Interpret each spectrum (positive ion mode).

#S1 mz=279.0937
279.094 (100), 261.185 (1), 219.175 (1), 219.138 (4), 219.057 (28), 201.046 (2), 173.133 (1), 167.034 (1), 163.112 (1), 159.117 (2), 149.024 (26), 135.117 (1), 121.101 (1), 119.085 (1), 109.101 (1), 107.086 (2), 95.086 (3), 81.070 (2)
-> Composition C18H16OP+; not identified further. Eluted at 10.1 min.

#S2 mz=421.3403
421.340 (100, C23H46N2NaO3+ precursor), 363.335 (57, C21H44N2NaO+), 318.277 (39, C19H37NNaO+), 312.721 (2), 311.863 (2), 296.295 (21, C19H38NO+), 276.908 (2), 171.117 (3, C13H15+), 137.096 (2, C9H13O+), 135.080 (3, C9H11O+), 133.101 (3, C10H13+), 126.053 (50, C4H9NNaO2+), 123.117 (4, C9H15+), 123.081 (2, C8H11O+), 121.101 (3, C9H13+), 121.064 (3, C8H9O+), 119.086 (5, C9H11+), 107.086 (4, C8H11+)
-> [M+Na]+ of C23H46N2O3; probably pendecamaine, CCCCCCCCCCCCCCCC(=O)NCCC[N+](C)(C)CC(=O)[O-] or a near isomer. Confidence 0.76. Eluted at 10.2 min.
Chance of each structure for C23H46N2O3 [M+Na]+: pendecamaine, CCCCCCCCCCCCCCCC(=O)NCCC[N+](C)(C)CC(=O)[O-] 0.76; not listed 0.24

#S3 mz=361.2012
361.200 (100, C21H29O5+ precursor), 343.191 (33, C21H27O4+), 343.151 (17), 329.176 (27), 315.195 (18, C20H27O3+), 315.150 (32), 301.180 (18, C19H25O3+), 301.145 (15), 283.169 (29, C19H23O2+), 269.153 (20, C18H21O2+), 255.139 (23, C17H19O2+), 247.087 (40), 241.122 (17, C16H17O2+), 223.149 (16, C17H19+), 171.117 (14, C13H15+), 159.117 (17, C12H15+), 145.102 (16, C11H13+), 119.086 (15, C9H11+)
-> Ion formula probably C21H29O5+. Confidence 0.89. Eluted at 9.8 min.
Chance of each structure: sarcrassin E, COC(=O)C1=CC=C(C(C)C)CCC2=CCCC(C)(OC2=O)C(=O)CC1 as [M+H]+ 0.15; C=C1CCC(C)C(C)(CCC2=CC(OC)OC2=O)CC=CC=C1C(=O)O as [M+H]+ 0.05; Nigakilactone a, COC1=CC(C)C2CC3OC(=O)CC4C(C)C(O)C(O)C(C2(C)C1=O)C34C as [M+H-H2O]+ 0.03; not listed 0.77

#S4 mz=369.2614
369.262 (100, C19H38NaO5+ precursor), 351.193 (3), 324.327 (18), 309.185 (2), 223.149 (2), 171.117 (3, C13H15+), 159.118 (2), 157.102 (2), 133.101 (2, C10H13+), 131.086 (2, C10H11+), 121.101 (2, C9H13+), 121.065 (2, C8H9O+), 119.086 (4, C9H11+), 109.101 (3, C8H13+), 107.086 (4, C8H11+), 95.086 (4, C7H11+), 93.070 (3, C7H9+), 81.070 (3, C6H9+)
-> Ion C19H38NaO5+, likely [M+Na]+ of C19H38O5; structure open. This ion alone may not settle the call. Confidence 0.92. Eluted at 10.0 min.

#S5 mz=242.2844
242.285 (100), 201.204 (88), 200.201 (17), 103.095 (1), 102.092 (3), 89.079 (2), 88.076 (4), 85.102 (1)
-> Composition C16H36N+; not identified further. Much of the strong signal is not assigned to this ion. Eluted at 10.1 min.

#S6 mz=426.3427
409.317 (18, C21H45O7+), 390.300 (5), 385.198 (10), 344.136 (7), 283.175 (15, C12H27O7+), 239.149 (3), 215.201 (7, C13H27O2+), 177.113 (13, C8H17O4+), 159.118 (4), 157.103 (3), 133.086 (55, C6H13O3+), 127.148 (3), 107.086 (3), 95.086 (3), 89.060 (100, C4H9O2+), 87.044 (4, C4H7O2+), 85.101 (20, C6H13+), 83.086 (3)
-> [M+NH4]+ of C21H44O7; best candidate, uncertain: CCCCCCCCCOCCOCCOCCOCCOCCOCCO. Confidence 0.64. Eluted at 10.1 min.
Chance of each structure for C21H44O7 [M+NH4]+: CCCCCCCCCOCCOCCOCCOCCOCCOCCO 0.64; not listed 0.36

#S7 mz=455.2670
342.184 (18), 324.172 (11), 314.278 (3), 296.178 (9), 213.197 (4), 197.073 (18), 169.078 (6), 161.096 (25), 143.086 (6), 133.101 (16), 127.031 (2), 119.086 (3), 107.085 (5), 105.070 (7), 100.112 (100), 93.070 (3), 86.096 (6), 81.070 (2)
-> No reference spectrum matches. No confident formula. Small ions: 143.086 C11H11+, 133.101 C10H13+, 105.070 C8H9+, 100.112 C6H14N+, 86.096 C5H12N+. Eluted at 10.2 min.

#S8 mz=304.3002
304.300 (100, C21H38N+ precursor), 212.238 (26, C14H30N+), 91.054 (46, C7H7+)
-> Benzododecinium, CCCCCCCCCCCC[N+](C)(C)Cc1ccccc1 or a close isomer (C21H38N, [M]+). Confidence 0.97. Eluted at 10.2 min.
Chance of each structure for C21H38N [M]+: Benzododecinium, CCCCCCCCCCCC[N+](C)(C)Cc1ccccc1 0.97; not listed 0.03

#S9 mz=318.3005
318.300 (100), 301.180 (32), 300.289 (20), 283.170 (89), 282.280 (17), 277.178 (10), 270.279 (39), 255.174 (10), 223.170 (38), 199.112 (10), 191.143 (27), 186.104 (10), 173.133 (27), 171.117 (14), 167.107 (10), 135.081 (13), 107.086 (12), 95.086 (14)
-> Composition C18H40NO3+; not identified further. Eluted at 9.7 min.

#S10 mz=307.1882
307.189 (100, C16H28NaO4+ precursor), 289.217 (3), 289.183 (2), 276.115 (14), 187.112 (2, C13H15O+), 171.117 (2, C13H15+), 161.096 (3, C11H13O+), 159.117 (3, C12H15+), 159.080 (2, C11H11O+), 147.118 (2, C11H15+), 145.102 (2, C11H13+), 133.102 (3, C10H13+), 123.081 (2, C8H11O+), 121.101 (3, C9H13+), 119.086 (3, C9H11+), 109.101 (3, C8H13+), 107.086 (3, C8H11+), 95.086 (3, C7H11+)
-> Ion formula probably C16H28NaO4+. Confidence 0.75. Eluted at 10.3 min.

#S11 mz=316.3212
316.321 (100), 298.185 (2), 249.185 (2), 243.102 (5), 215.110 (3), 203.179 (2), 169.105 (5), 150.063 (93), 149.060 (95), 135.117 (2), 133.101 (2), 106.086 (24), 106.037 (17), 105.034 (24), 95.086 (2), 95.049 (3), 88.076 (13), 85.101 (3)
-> Composition C19H42NO2+; not identified further. Eluted at 9.9 min.

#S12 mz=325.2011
325.204 (4, C18H29O5+ precursor), 293.179 (7), 269.139 (18, C14H21O5+), 251.146 (7), 237.112 (92, C13H17O4+), 219.102 (4), 209.117 (100, C12H17O3+), 191.107 (7, C12H15O2+), 181.123 (3), 181.050 (5, C9H9O4+), 177.091 (2), 163.112 (2), 153.055 (10, C8H9O3+), 149.096 (3), 121.101 (2), 115.039 (3), 111.044 (5, C6H7O2+), 95.086 (2)
-> Ion C18H29O5+, likely [M+H]+ of C18H28O5; structure open. Confidence 0.83. Eluted at 10.1 min.

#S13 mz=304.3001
304.300 (100, C21H38N+ precursor), 212.237 (28, C14H30N+), 91.054 (48, C7H7+)
-> Benzododecinium, CCCCCCCCCCCC[N+](C)(C)Cc1ccccc1 or a close isomer (C21H38N, [M]+). Confidence 0.97. Eluted at 10.1 min.
Chance of each structure for C21H38N [M]+: Benzododecinium, CCCCCCCCCCCC[N+](C)(C)Cc1ccccc1 0.97; not listed 0.03

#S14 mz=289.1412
289.142 (100, C15H22NaO4+ precursor), 271.170 (16), 243.175 (7), 233.118 (7, C14H17O3+), 231.138 (5, C15H19O2+), 229.159 (10), 229.123 (6, C15H17O2+), 215.107 (7, C14H15O2+), 187.112 (7, C13H15O+), 183.117 (5, C14H15+), 175.076 (11, C11H11O2+), 171.117 (5, C13H15+), 159.117 (6, C12H15+), 157.101 (5), 145.101 (5, C11H13+), 119.086 (5, C9H11+), 107.086 (6, C8H11+), 95.086 (5, C7H11+)
-> Ion C15H22NaO4+, likely [M+Na]+ of C15H22O4; structure open. Confidence 0.86. Eluted at 10.0 min.

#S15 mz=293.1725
293.173 (100, C15H26NaO4+ precursor), 275.201 (43), 275.165 (13), 219.138 (13, C14H19O2+), 191.143 (14, C13H19O+), 175.149 (26, C13H19+), 173.133 (14, C13H17+), 159.117 (14, C12H15+), 145.102 (14, C11H13+), 135.117 (18, C10H15+), 131.086 (12, C10H11+), 123.117 (13, C9H15+), 121.101 (19, C9H13+), 119.086 (20, C9H11+), 107.086 (15, C8H11+), 101.060 (14, C5H9O2+), 95.086 (18, C7H11+), 81.070 (12, C6H9+)
-> Ion C15H26NaO4+, likely [M+Na]+ of C15H26O4; structure open. Confidence 0.84. Eluted at 10.0 min.

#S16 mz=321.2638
321.262 (10, C17H37O5+ precursor), 303.196 (8), 280.262 (11), 219.138 (17), 195.123 (19, C8H19O5+), 191.143 (7), 177.112 (5), 173.133 (5, C13H17+), 159.117 (5, C12H15+), 151.097 (6, C6H15O4+), 133.102 (5, C10H13+), 133.086 (34), 107.086 (6, C8H11+), 107.070 (5, C4H11O3+), 97.029 (5, C5H5O2+), 95.085 (7, C7H11+), 89.060 (100), 85.101 (23, C6H13+)
-> Tentatively 2-[2-[2-(2-nonoxyethoxy)ethoxy]ethoxy]ethanol, CCCCCCCCCOCCOCCOCCOCCO or a related isomer (C17H36O5, [M+H]+). Confidence 0.50. Eluted at 10.1 min.
Chance of each structure for C17H36O5 [M+H]+: 2-[2-[2-(2-nonoxyethoxy)ethoxy]ethoxy]ethanol, CCCCCCCCCOCCOCCOCCOCCO 0.19; not listed 0.81

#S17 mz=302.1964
284.295 (100), 267.159 (40, C15H23O4+), 266.285 (9), 254.284 (25), 253.144 (77, C14H21O4+), 225.149 (51, C13H21O3+), 211.133 (47, C12H19O3+), 207.139 (16, C13H19O2+), 197.154 (19, C12H21O2+), 179.144 (17, C12H19O+), 169.086 (35, C9H13O3+), 167.107 (46, C10H15O2+), 151.076 (18, C9H11O2+), 141.092 (12, C8H13O2+), 109.101 (15, C8H13+), 95.086 (32, C7H11+), 83.086 (13, C6H11+), 81.070 (21, C6H9+)
-> Ion C15H28NO5+, likely [M+NH4]+ of C15H24O5; structure open. Confidence 0.96. Eluted at 10.0 min.

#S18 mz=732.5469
291.219 (4), 241.246 (3), 233.175 (13, C12H25O4+), 179.185 (3), 175.133 (42, C9H19O3+), 166.071 (5, C5H12NO5+), 157.122 (4, C9H17O2+), 117.091 (100, C6H13O2+), 115.076 (19, C6H11O2+), 109.880 (3), 101.096 (5, C6H13O+), 99.081 (11, C6H11O+), 98.913 (3), 88.051 (3), 85.942 (3), 77.104 (3)
-> Likely PPG (12), CC(O)COC(C)COC(C)COC(C)COC(C)COC(C)COC(C)COC(C)COC(C)COC(C)COC(C)COC(C)CO (C36H74O13, [M+NH4]+). Class: Organooxygen compounds. Confidence 0.88. Eluted at 9.9 min.
Chance of each structure for C36H74O13 [M+NH4]+: PPG (12), CC(O)COC(C)COC(C)COC(C)COC(C)COC(C)COC(C)COC(C)COC(C)COC(C)COC(C)COC(C)CO 0.88; not listed 0.12

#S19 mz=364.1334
364.134 (34, C25H18NO2+ precursor), 347.224 (2), 347.186 (4), 347.065 (6), 346.124 (4), 336.141 (2), 329.213 (3), 329.176 (3), 323.161 (2), 318.128 (2), 286.087 (87, C19H12NO2+), 273.079 (100, C18H11NO2+•), 236.992 (6), 158.073 (4), 137.096 (2), 95.086 (3), 91.054 (35, C7H7+), 83.086 (2)
-> Ion formula probably C25H18NO2+. Confidence 0.62. Eluted at 9.9 min.

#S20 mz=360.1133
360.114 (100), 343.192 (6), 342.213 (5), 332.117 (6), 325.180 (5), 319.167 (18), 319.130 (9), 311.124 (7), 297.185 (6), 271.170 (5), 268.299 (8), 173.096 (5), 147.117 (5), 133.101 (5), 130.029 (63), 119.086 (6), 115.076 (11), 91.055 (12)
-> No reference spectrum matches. No confident formula. Small ions: 147.117 C11H15+, 133.101 C10H13+, 119.086 C9H11+, 115.076 C6H11O2+, 91.055 C7H7+. Eluted at 9.9 min.

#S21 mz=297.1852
297.185 (99, C20H25O2+ precursor), 280.236 (100), 279.231 (34), 225.127 (46, C16H17O+), 197.133 (19, C15H17+), 135.117 (21, C10H15+), 133.101 (19, C10H13+), 123.117 (21, C9H15+), 121.102 (34, C9H13+), 111.081 (20, C7H11O+), 110.105 (22), 109.101 (41, C8H13+), 107.086 (25, C8H11+), 96.089 (28), 95.086 (77, C7H11+), 93.070 (21, C7H9+), 83.086 (25, C6H11+), 81.070 (70, C6H9+)
-> Composition C20H25O2+; not identified further. Confidence 1.00. Eluted at 10.2 min.

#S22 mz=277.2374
259.170 (2), 221.118 (12), 203.107 (6), 171.117 (1), 165.055 (24), 151.097 (28, C6H15O4+), 147.044 (19), 133.086 (19), 130.086 (1), 107.070 (6, C4H11O3+), 89.060 (100), 87.044 (1), 85.101 (21, C6H13+), 83.086 (1)
-> [M+H]+ of C15H32O4; best candidate, uncertain: 2-[2-(2-nonoxyethoxy)ethoxy]ethanol, CCCCCCCCCOCCOCCOCCO. Confidence 0.62. Eluted at 10.0 min.
Chance of each structure for C15H32O4 [M+H]+: 2-[2-(2-nonoxyethoxy)ethoxy]ethanol, CCCCCCCCCOCCOCCOCCO 0.62; not listed 0.38

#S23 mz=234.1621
234.162 (100, C12H25ClNO+ precursor), 198.185 (21, C12H24NO+), 181.159 (20), 163.148 (39), 128.107 (7, C7H14NO+), 125.096 (8, C8H13O+), 121.101 (12, C9H13+), 114.091 (13, C6H12NO+), 111.081 (12, C7H11O+), 107.086 (15, C8H11+), 100.076 (14, C5H10NO+), 97.101 (31, C7H13+), 97.065 (11, C6H9O+), 95.086 (12, C7H11+), 93.070 (8, C7H9+), 86.060 (7, C4H8NO+), 83.086 (40, C6H11+), 81.070 (16, C6H9+)
-> Tentatively 12-chlorododecanamide, NC(=O)CCCCCCCCCCCCl or a related isomer (C12H24ClNO, [M+H]+). Confidence 0.68. Eluted at 9.8 min.
Chance of each structure for C12H24ClNO [M+H]+: 12-chlorododecanamide, NC(=O)CCCCCCCCCCCCl 0.68; not listed 0.32

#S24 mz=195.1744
195.174 (58, C13H23O+ precursor), 167.070 (16), 149.060 (4), 139.112 (100, C9H15O+), 136.087 (2), 135.117 (1), 135.081 (2), 133.086 (1), 123.080 (2), 121.101 (4), 109.102 (1), 107.086 (2), 95.086 (2), 95.049 (11, C6H7O+), 93.070 (2), 89.060 (5), 83.049 (3), 81.070 (2)
-> Ion C13H23O+, likely [M+H]+ of C13H22O; structure open. Confidence 0.86. Eluted at 10.2 min.

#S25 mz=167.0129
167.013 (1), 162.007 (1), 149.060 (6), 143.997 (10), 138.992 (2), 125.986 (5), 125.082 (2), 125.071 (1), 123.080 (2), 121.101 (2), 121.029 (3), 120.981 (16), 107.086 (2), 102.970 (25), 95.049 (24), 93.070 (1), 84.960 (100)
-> Reads as inorganic or metal-containing ion. Confidence 0.80. Eluted at 9.8 min.

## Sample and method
Source given for the study: environmental samples
Instrument: Q Exactive
Method: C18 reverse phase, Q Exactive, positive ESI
Extract: solid phase extraction (PPL), methanol
Material: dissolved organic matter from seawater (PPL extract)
Data set: Lab ETNP 2017 and 2018
